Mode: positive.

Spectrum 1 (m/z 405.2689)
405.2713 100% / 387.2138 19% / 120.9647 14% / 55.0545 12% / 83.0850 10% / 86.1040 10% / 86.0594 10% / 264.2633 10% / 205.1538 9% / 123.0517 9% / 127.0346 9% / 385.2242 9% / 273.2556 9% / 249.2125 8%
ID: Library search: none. No confident formula. Low-mass fragments fit 86.0594 C4H8NO+, 83.0850 C6H11+, 55.0545 C4H7+.

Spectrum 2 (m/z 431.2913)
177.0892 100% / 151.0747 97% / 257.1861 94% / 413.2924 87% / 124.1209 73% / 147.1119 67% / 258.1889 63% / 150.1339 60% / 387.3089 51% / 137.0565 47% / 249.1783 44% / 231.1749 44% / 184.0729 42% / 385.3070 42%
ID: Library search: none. No confident formula. Low-mass fragments fit 147.1119 C6H15N2O2+.

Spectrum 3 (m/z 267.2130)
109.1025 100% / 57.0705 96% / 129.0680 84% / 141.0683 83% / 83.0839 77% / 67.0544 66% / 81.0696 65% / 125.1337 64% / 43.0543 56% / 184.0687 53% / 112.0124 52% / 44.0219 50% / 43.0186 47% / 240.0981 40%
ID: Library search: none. No confident formula. Low-mass fragments fit 81.0696 C6H9+, 67.0544 C5H7+, 57.0705 C4H9+.

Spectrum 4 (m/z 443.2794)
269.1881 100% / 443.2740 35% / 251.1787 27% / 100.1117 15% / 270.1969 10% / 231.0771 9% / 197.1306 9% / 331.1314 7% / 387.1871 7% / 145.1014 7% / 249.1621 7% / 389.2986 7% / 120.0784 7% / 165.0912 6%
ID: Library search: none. No confident formula. Low-mass fragments fit 145.1014 C11H13+, 100.1117 C6H14N+.

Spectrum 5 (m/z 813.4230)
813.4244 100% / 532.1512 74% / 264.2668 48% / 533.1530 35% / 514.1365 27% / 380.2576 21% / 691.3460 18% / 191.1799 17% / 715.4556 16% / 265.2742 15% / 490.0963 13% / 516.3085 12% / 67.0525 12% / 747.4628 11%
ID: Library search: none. No confident formula.

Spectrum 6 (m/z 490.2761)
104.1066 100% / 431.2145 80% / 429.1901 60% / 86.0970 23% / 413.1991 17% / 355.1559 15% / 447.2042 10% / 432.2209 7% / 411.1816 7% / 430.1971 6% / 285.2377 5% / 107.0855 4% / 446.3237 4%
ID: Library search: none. No confident formula. Low-mass fragments fit 104.1066 C5H14NO+, 86.0970 C5H12N+. Possible markers: 104.1066 (choline), 86.0970 (leucine or isoleucine immonium).

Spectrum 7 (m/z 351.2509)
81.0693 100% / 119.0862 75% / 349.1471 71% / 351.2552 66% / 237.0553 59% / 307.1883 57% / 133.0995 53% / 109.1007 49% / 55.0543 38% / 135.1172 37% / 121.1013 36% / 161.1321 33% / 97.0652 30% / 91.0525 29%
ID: Fragment formulas: 119.0862 C9H11+, 109.1007 C8H13+, 81.0693 C6H9+, 55.0543 C4H7+. Ion formula probably C21H35O4+.

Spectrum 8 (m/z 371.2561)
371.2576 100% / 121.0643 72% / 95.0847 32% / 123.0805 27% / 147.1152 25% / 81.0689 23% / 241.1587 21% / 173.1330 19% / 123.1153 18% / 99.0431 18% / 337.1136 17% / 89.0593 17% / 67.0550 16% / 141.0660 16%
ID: Fragment formulas: 123.0805 C8H11O+, 121.0643 C8H9O+, 95.0847 C7H11+, 81.0689 C6H9+. Ion formula probably C24H35O3+.

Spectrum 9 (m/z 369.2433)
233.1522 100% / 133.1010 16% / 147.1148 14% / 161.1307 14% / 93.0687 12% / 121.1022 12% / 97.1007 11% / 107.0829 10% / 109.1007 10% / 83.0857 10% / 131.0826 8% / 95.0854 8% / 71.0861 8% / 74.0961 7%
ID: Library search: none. No confident formula. Low-mass fragments fit 133.1010 C10H13+, 109.1007 C8H13+, 97.1007 C7H13+.

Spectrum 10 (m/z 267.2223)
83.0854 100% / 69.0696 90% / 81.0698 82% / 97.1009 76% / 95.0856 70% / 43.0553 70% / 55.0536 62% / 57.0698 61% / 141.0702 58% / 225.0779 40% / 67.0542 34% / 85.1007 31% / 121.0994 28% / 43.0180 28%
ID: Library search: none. No confident formula. Low-mass fragments fit 67.0542 C5H7+, 57.0698 C4H9+, 55.0536 C4H7+.

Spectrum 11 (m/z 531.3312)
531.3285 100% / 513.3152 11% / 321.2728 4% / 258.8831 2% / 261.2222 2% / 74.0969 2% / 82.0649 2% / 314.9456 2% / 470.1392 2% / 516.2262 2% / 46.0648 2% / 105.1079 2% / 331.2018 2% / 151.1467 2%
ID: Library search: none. No confident formula. Low-mass fragments fit 82.0649 C5H8N+, 74.0969 C4H12N+, 46.0648 C2H8N+.

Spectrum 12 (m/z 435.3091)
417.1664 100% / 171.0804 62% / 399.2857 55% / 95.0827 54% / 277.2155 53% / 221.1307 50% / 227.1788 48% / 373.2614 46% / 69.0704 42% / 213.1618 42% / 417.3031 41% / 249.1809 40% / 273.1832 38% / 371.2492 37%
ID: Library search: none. No confident formula. Low-mass fragments fit 69.0704 C5H9+.

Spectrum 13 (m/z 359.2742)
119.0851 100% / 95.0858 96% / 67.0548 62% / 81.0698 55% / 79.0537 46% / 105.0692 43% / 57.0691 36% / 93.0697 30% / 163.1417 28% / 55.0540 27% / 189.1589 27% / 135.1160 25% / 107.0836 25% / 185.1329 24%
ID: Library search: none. No confident formula. Low-mass fragments fit 119.0851 C9H11+, 95.0858 C7H11+, 67.0548 C5H7+.

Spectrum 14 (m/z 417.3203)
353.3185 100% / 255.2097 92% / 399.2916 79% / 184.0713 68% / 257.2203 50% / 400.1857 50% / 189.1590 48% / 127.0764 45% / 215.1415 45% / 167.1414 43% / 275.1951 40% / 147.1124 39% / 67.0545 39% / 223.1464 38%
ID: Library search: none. No confident formula. Low-mass fragments fit 147.1124 C6H15N2O2+, 67.0545 C5H7+.

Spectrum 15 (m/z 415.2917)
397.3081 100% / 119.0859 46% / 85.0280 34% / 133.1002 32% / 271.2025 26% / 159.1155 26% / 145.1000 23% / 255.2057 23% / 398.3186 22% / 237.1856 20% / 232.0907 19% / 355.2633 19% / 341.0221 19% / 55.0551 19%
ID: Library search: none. No confident formula. Low-mass fragments fit 133.1002 C10H13+, 119.0859 C9H11+, 85.0280 C4H5O2+.

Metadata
Organism or sample type: Homo sapiens
Acquired on: 6545 Q-TOF LC/MS
Study: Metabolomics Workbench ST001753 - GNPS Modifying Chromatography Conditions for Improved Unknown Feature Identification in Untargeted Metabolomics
